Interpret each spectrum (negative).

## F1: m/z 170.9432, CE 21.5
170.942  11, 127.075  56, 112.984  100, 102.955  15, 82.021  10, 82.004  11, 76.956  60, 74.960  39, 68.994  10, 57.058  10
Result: Reads as inorganic or metal-containing ion. The spectrum may be mixed. It comes off at 33.3 min.

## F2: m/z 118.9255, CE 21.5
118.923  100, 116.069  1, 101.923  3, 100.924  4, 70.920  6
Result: Reads as inorganic or metal-containing ion. It comes off at 33.4 min.

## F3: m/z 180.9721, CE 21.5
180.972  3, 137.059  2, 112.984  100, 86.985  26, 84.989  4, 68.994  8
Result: Reads as inorganic or metal-containing ion. It comes off at 33.4 min.

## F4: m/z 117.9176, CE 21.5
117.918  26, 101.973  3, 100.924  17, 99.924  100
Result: Reads as inorganic or metal-containing ion. A better scan would help confirm this. The spectrum may be mixed. It comes off at 33.3 min.

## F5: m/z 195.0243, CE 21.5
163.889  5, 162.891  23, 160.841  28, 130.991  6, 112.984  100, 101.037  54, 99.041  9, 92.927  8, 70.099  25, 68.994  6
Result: Reads as inorganic or metal-containing ion. The spectrum may be mixed. It comes off at 33.4 min.

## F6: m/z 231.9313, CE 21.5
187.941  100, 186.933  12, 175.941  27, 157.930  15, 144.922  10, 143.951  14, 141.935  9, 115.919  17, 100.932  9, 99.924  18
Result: Reads as inorganic or metal-containing ion. It comes off at 33.4 min.

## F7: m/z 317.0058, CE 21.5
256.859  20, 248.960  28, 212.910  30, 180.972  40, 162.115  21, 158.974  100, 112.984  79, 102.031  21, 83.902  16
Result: Reads as inorganic or metal-containing ion. It comes off at 33.4 min.

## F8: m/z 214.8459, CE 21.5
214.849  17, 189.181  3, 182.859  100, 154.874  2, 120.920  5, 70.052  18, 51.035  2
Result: Reads as inorganic or metal-containing ion. The spectrum may be mixed. It comes off at 33.4 min.

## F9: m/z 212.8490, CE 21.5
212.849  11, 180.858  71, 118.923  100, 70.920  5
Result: Reads as inorganic or metal-containing ion. The spectrum may be mixed. It comes off at 33.4 min.

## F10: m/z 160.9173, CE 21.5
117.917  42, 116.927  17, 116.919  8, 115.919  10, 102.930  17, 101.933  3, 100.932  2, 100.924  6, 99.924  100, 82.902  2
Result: Reads as inorganic or metal-containing ion. The spectrum may be mixed. It comes off at 33.4 min.

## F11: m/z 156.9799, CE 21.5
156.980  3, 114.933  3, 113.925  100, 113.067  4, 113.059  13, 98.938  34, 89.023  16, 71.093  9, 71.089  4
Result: Reads as inorganic or metal-containing ion. The spectrum may be mixed. It comes off at 33.4 min.

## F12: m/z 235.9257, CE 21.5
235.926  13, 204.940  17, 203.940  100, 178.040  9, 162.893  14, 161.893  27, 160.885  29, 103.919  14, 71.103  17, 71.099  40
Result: Reads as inorganic or metal-containing ion. It comes off at 33.4 min.

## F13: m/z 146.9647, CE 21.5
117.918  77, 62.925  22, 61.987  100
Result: Reads as inorganic or metal-containing ion. A better scan would help confirm this. The spectrum may be mixed. It comes off at 33.4 min.

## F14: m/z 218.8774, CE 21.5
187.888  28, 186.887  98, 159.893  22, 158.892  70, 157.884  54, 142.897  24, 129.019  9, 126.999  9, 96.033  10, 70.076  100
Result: Reads as inorganic or metal-containing ion. It comes off at 33.4 min.

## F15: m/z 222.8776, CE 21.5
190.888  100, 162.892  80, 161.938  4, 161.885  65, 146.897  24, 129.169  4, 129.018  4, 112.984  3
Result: Reads as inorganic or metal-containing ion. It comes off at 33.4 min.

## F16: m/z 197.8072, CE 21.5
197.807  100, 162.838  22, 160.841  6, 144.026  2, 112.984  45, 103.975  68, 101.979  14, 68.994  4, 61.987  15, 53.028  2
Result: Reads as inorganic or metal-containing ion. The spectrum may be mixed. It comes off at 33.4 min.

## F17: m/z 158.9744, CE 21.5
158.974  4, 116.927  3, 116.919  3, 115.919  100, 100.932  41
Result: Reads as inorganic or metal-containing ion. It comes off at 33.4 min.

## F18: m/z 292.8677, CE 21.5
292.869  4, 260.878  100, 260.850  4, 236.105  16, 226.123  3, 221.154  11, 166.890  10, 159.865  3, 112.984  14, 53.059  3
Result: Reads as inorganic or metal-containing ion. It comes off at 33.4 min.

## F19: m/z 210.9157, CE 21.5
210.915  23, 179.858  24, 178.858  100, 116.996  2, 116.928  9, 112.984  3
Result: Reads as inorganic or metal-containing ion. The spectrum may be mixed. It comes off at 33.4 min.

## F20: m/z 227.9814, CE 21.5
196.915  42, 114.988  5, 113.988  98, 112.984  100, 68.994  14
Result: Reads as inorganic or metal-containing ion. It comes off at 33.4 min.

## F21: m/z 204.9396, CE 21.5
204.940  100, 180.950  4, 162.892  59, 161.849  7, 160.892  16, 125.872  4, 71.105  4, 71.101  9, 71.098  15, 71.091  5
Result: Reads as inorganic or metal-containing ion. It comes off at 33.4 min.

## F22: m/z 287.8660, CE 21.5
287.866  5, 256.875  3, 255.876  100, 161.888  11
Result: Reads as inorganic or metal-containing ion. A better scan would help confirm this. It comes off at 33.4 min.

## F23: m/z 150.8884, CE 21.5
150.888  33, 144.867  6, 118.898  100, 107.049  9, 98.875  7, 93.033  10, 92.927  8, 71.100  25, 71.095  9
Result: Reads as inorganic or metal-containing ion. A better scan would help confirm this. It comes off at 33.4 min.

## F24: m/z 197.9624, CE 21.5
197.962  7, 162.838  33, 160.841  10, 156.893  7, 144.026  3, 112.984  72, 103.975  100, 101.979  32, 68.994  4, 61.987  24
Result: Reads as inorganic or metal-containing ion. It comes off at 33.4 min.

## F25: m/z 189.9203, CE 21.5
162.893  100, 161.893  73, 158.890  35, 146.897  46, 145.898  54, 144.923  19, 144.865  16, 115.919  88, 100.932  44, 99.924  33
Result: Reads as inorganic or metal-containing ion. It comes off at 33.4 min.

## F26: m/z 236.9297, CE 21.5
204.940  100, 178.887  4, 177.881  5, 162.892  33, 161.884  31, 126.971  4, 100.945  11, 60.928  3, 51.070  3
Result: Reads as inorganic or metal-containing ion. It comes off at 33.4 min.

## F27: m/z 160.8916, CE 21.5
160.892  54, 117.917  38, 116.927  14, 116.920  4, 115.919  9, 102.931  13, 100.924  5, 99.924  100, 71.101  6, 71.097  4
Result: Reads as inorganic or metal-containing ion. The spectrum may be mixed. It comes off at 33.4 min.

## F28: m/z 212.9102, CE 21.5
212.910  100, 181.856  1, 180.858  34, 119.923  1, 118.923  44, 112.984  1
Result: Reads as inorganic or metal-containing ion. It comes off at 33.3 min.

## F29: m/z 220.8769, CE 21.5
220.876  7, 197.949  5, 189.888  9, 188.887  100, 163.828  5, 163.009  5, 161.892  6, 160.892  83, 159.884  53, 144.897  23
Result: Reads as inorganic or metal-containing ion. It comes off at 33.4 min.

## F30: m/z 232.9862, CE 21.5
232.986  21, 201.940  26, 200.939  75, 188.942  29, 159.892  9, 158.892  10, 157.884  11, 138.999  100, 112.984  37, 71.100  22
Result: Reads as inorganic or metal-containing ion. The spectrum may be mixed. It comes off at 33.4 min.

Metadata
Organism or sample type: Solanum lycopersicum
Acquired on: Thermo Q Exactive Plus Orbitrap
Run details: treatment: control (no waterlogging); strain: Moneymaker; extract: isopropanol/chloroform/methanol lipid extraction; material: roots; method: C30 reversed phase, negative mode; chromatography: Reversed phase; Thermo Accucore C30 (150 x 2.1mm,2.6um)
Data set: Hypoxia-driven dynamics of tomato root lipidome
